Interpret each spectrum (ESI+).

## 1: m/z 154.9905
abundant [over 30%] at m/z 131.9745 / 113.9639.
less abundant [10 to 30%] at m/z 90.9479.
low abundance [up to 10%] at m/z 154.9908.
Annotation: Probably not a sample metabolite as such: iron adduct ion, FeC4H7N2O+. Retention 198 s.

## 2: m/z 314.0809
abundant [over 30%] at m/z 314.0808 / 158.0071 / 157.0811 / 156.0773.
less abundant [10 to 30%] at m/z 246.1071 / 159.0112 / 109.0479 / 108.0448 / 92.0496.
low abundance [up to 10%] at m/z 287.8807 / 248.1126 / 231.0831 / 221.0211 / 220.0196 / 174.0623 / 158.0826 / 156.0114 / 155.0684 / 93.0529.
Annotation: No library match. No confident formula. Fragments with one fitting formula: 108.0448 C6H6NO+, 92.0496 C6H6N+. Retention 209 s.

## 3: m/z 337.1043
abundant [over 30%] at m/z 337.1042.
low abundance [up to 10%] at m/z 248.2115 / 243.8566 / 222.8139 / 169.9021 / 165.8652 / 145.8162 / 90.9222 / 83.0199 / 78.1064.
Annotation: Best ion formula, uncertain: C18H18NaO5+. A better scan would help confirm this. Retention 211 s.

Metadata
Mass spectrometer: Q Exactive
Run type: blank
Title: Homechem LCMS data
